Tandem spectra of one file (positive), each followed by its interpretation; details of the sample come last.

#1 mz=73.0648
[55.0546, 100.0] C4H7+ (H2O lost),[73.0649, 19.1] C4H9O+ (precursor),[60.9579, 6.5],[53.0389, 6.1],[53.0025, 4.2],[58.9980, 3.4],[51.8173, 3.4],[59.5212, 3.3],[69.5809, 3.0],[63.0094, 2.9]
Assignment: C4H9O+; most likely C4H8O as [M+H]+. No structure assigned. It comes off at 628 s.
Chance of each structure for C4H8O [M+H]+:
Tetrahydrofuran, C1CCOC1 34%
Butanone, CCC(C)=O 8%
2-methylpropanal, CC(C)C=O 6%
Cyclobutanol, OC1CCC1 3%
other 49%

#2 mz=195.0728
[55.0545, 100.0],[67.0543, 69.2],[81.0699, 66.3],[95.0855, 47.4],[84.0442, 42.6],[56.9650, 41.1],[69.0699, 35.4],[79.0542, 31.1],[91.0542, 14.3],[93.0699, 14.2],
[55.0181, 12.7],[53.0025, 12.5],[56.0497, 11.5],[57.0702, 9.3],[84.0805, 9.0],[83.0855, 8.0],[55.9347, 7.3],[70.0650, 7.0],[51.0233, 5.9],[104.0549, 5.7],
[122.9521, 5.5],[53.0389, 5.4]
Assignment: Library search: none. No confident formula. By mass alone: 84.0805 C5H10N+, 84.0442 C4H6NO+, 70.0650 C4H8N+, 69.0699 C5H9+, 67.0543 C5H7+, 57.0702 C4H9+, 56.0497 C3H6N+, 55.0545 C4H7+, 55.0181 C3H3O+, 53.0389 C4H5+, 51.0233 C4H3+. Commonly read as 84.0442 (glutamate or glutamine fragment), though other structures fit. It comes off at 628 s.

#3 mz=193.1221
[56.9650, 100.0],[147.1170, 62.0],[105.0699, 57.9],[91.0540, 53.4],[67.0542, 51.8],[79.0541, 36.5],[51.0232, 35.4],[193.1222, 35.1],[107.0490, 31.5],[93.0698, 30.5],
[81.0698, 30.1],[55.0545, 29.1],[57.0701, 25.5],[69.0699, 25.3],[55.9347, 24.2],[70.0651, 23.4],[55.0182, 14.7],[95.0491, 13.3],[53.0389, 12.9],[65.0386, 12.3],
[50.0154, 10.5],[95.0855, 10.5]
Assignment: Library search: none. No confident formula. Losses from the precursor: CH2O2 to 147.1170. By mass alone: 147.1170 C11H15+, 107.0490 C7H7O+, 105.0699 C8H9+, 95.0855 C7H11+, 95.0491 C6H7O+, 93.0698 C7H9+, 91.0540 C7H7+, 81.0698 C6H9+, 79.0541 C6H7+, 70.0651 C4H8N+, 69.0699 C5H9+, 67.0542 C5H7+, 65.0386 C5H5+, 57.0701 C4H9+, 55.0545 C4H7+, 55.0182 C3H3O+, 53.0389 C4H5+, 51.0232 C4H3+. Commonly read as 91.0540 (benzyl or tropylium), 70.0651 (proline immonium), though other structures fit. It comes off at 629 s.

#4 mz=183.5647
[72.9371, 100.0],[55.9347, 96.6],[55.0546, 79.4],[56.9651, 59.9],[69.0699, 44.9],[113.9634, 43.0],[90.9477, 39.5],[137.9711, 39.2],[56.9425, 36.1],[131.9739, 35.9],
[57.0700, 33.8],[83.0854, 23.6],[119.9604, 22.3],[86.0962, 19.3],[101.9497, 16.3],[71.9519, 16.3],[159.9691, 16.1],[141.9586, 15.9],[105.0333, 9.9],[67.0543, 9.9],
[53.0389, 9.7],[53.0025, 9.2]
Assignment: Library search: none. No confident formula. It comes off at 629 s.

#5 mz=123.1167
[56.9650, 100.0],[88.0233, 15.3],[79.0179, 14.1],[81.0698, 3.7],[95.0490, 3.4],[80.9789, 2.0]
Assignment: Ion formula probably C9H15+. This spectrum alone may not be enough to confirm it. Much of the strong signal is not assigned to this ion. It comes off at 631 s.

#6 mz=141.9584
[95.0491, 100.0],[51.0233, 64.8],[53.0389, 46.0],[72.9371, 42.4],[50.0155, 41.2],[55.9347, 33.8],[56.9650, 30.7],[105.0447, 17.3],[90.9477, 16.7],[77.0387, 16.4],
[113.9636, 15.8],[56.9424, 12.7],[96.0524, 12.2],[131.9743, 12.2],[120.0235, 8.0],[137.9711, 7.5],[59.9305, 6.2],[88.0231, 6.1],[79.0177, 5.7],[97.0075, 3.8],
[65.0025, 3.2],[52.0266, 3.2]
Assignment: Likely iron adduct ion: FeC3H4NO2+. It comes off at 631 s.

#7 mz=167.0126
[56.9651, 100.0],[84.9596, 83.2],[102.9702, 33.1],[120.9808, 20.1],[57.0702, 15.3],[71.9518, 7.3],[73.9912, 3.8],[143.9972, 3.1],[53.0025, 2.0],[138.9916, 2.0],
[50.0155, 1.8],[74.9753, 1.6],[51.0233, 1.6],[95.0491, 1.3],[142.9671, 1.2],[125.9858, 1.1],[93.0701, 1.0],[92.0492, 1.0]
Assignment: Likely inorganic or metal-containing ion. It comes off at 632 s.

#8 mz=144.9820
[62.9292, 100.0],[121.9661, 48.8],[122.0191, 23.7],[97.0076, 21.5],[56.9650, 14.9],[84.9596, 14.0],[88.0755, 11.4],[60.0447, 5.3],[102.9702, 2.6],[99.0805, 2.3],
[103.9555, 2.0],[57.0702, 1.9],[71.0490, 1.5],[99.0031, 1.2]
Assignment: Likely inorganic or metal-containing ion. This scan alone may not settle the call. It comes off at 632 s.

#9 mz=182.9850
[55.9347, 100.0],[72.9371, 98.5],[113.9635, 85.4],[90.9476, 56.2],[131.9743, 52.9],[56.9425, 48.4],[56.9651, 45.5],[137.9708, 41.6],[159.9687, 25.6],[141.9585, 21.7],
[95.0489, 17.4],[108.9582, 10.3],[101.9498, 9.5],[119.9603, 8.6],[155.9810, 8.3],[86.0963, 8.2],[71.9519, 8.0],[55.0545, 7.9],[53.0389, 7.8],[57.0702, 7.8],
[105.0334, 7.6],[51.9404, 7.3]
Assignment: Likely inorganic or metal-containing ion. It comes off at 633 s.

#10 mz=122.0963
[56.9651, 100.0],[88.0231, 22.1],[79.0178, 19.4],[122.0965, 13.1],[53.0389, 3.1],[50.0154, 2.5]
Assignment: Ion formula probably C8H12N+. This spectrum alone may not be enough to confirm it. Much of the strong signal is not assigned to this ion. It comes off at 634 s.

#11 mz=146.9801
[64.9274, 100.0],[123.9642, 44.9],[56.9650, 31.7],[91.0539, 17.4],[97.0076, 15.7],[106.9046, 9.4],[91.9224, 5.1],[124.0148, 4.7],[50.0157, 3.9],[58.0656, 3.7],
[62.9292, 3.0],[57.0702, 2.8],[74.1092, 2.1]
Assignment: Likely inorganic or metal-containing ion. It comes off at 635 s.

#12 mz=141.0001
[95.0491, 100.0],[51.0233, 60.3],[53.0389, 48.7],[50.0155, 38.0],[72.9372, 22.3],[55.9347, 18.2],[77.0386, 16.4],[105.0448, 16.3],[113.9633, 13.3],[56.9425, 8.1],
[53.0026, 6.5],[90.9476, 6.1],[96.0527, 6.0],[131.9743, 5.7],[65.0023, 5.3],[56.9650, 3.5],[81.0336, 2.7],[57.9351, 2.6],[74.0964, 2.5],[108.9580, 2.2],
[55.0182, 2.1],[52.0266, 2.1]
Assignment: Composition C6H5O2S+; not identified further. Much of the strong signal is not assigned to this ion. It comes off at 636 s.

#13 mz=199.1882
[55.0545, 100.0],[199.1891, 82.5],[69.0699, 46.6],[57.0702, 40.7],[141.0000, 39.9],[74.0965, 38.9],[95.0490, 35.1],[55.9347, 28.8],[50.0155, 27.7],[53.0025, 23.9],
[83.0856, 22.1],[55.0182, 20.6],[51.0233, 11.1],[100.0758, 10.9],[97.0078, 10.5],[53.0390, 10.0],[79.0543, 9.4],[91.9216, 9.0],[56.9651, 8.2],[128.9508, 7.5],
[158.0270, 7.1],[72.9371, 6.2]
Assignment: C12H24NO+; most likely C12H23NO as [M+H]+. No structure assigned. The selected precursor is its M+1 isotope peak. It comes off at 636 s.

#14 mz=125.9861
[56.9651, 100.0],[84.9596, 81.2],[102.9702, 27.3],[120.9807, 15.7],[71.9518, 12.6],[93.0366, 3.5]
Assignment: Likely inorganic or metal-containing ion. It comes off at 639 s.

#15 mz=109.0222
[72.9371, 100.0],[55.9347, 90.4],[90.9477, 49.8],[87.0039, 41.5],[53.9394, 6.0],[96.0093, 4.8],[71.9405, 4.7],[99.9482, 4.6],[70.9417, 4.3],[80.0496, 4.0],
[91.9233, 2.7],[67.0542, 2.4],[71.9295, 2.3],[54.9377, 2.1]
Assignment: Likely inorganic or metal-containing ion. It comes off at 639 s.

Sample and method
Organism or sample type: Homo sapiens
Mass spectrometer: Q Exactive
Sample: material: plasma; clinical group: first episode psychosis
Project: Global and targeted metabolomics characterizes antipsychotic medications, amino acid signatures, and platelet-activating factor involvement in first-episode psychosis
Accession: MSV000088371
